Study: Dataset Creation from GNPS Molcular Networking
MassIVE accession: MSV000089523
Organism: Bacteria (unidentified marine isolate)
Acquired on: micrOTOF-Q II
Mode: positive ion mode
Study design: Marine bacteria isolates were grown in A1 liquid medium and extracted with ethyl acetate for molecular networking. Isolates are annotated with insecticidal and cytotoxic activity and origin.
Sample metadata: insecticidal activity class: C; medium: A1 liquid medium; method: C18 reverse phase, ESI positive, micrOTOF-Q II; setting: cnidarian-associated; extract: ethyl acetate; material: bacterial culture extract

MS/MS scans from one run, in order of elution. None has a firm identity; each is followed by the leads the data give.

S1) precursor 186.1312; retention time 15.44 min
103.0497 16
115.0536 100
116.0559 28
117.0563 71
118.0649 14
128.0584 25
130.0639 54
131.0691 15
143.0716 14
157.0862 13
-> Unassigned.

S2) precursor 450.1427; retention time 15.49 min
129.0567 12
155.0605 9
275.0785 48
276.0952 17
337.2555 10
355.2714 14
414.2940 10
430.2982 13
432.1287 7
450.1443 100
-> Neutral losses: H2O to 432.1287. Formula candidates: C25H19F3N3O2+ (57% of fragment height).

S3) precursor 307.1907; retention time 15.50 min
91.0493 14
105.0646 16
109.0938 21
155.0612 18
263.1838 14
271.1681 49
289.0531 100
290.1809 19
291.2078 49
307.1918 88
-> Neutral losses: 2 H2O to 271.1681. Small ions: 105.0646 C3H9N2O2+.

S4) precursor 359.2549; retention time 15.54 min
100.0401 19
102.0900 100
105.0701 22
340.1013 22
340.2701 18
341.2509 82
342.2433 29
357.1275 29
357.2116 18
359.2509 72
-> Small ions: 105.0701 C8H9+.

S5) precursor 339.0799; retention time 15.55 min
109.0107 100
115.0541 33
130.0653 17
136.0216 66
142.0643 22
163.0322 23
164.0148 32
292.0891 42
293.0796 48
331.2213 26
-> Small ions: 142.0643 C10H8N+, 130.0653 C9H8N+, 115.0541 C9H7+.

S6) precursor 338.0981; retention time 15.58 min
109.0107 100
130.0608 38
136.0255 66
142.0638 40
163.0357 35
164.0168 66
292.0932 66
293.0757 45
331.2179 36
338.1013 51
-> Small ions: 142.0638 C10H8N+.

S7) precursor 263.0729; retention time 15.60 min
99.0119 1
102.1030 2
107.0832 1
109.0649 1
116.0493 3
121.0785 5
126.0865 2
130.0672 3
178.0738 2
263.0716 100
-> Small ions: 109.0649 C7H9O+.

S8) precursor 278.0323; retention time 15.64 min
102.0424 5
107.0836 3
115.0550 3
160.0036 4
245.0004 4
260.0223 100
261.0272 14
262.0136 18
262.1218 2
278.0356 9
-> Formula candidates: C12H9ClN3O3+ (63% of fragment height).

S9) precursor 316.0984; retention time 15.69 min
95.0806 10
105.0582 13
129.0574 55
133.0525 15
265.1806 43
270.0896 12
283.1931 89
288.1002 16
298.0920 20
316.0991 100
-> Neutral losses: CO to 288.1002, CH2O2 to 270.0896.

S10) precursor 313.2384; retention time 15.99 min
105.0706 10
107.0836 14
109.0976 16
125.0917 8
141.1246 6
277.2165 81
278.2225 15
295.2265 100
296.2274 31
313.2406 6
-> Ion formula probably C18H33O4+. Another ion of the same compound would help confirm this. Confidence 0.82.
Peaks:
295.2265 = C18H31O3+ (H2O lost)
277.2165 = C18H29O2+ (2 H2O lost)

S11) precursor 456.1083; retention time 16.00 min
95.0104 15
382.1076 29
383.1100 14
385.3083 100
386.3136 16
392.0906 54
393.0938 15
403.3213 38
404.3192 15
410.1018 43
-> Neutral losses: CH2O2 + H2O to 392.0906.

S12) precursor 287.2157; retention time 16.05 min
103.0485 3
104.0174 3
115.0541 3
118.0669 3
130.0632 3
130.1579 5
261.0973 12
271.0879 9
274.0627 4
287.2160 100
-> Small ions: 130.1579 C8H20N+.

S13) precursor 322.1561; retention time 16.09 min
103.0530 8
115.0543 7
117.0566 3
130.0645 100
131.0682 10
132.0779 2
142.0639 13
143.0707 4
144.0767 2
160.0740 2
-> C19H20N3O2+; most likely C19H19N3O2 as [M+H]+. No structure assigned. Likely class: Indoles and derivatives. Confidence 0.71.
Peaks:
142.0639 = C10H8N+
130.0645 = C9H8N+
115.0543 = C9H7+
103.0530 = C8H7+

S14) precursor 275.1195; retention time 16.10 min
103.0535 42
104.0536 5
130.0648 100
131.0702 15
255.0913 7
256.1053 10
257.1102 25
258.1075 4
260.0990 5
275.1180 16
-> Ion formula probably C18H15N2O+. Confidence 0.66.
Peaks:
275.1180 = precursor
130.0648 = C9H8N+
103.0535 = C8H7+

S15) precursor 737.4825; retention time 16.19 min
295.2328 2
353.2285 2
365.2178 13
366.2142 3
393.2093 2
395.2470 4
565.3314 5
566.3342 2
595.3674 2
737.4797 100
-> C35H66N6NaO9+; most likely C35H66N6O9 as [M+Na]+. No structure assigned. Likely class: Fatty Acyls. Another ion of the same compound would help confirm this. Confidence 0.74.

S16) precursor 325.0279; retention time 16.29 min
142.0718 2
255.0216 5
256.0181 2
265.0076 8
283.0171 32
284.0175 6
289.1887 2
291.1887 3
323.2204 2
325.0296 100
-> Not annotated.

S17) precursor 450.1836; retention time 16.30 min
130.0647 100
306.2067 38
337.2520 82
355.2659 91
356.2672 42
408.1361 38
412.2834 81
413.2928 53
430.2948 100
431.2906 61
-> Small ions: 130.0647 C9H8N+.

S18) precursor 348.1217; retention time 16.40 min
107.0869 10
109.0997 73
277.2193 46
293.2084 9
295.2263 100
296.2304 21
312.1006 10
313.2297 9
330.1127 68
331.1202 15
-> Ion formula probably C19H19NNaO4+.

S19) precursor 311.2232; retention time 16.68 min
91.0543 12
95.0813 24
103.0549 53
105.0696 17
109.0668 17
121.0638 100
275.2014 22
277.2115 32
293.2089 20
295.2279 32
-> Ion formula C18H31O4+; adduct and structure open.

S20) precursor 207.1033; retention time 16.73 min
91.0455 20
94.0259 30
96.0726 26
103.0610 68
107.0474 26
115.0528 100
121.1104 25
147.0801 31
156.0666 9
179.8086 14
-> Ion formula probably C12H15O3+. This spectrum alone may not be enough to confirm it. Some main peaks are unassigned, so the spectrum may be mixed.

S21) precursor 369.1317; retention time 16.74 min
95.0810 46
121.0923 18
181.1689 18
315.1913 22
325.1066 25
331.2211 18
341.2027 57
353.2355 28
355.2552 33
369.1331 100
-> Not annotated.

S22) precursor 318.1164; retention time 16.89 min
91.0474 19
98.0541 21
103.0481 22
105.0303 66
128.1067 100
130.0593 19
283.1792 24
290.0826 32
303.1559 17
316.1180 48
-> Neutral losses: C2H4 to 290.0826. Small ions: 128.1067 C7H14NO+.

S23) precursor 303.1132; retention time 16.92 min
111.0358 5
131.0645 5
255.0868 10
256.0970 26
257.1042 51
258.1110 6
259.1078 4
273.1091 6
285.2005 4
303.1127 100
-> C19H15N2O2+; most likely C19H14N2O2 as [M+H]+. No structure assigned.

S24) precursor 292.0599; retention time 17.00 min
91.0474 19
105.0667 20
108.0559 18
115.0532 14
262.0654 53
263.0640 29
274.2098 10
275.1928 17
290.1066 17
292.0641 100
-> Unknown.

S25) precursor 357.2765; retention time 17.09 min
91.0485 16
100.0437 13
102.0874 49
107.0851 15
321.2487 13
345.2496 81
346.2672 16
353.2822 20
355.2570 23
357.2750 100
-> Small ions: 107.0851 C8H11+.

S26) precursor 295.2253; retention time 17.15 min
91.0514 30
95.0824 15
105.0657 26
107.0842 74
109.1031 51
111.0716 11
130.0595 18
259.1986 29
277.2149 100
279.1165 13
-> No confident match or formula.

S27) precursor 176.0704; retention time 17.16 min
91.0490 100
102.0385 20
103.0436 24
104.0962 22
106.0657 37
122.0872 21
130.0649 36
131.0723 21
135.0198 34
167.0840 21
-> Ion formula probably C10H10NO2+. Some main peaks are unassigned, so the spectrum may be mixed.

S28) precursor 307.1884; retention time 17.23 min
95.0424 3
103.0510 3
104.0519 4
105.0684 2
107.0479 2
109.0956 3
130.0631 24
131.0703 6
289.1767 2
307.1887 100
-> Ion formula probably C16H28NaO4+. Another ion of the same compound would help confirm this.

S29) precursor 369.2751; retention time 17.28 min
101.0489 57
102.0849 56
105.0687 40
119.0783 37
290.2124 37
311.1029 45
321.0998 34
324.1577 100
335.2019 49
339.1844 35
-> Small ions: 105.0687 C8H9+.

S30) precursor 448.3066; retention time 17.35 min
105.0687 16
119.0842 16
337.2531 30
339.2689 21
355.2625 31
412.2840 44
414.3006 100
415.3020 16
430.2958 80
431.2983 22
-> Ion formula C26H42NO5+; adduct and structure open. Likely class: Steroids and steroid derivatives. Confidence 1.00.
Peaks:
430.2958 = C26H40NO4+ (H2O lost)
412.2840 = C26H38NO3+ (2 H2O lost)
355.2625 = C24H35O2+ (C2H7NO3 lost)
339.2689 = C24H35O+
337.2531 = C24H33O+
119.0842 = C9H11+
105.0687 = C8H9+
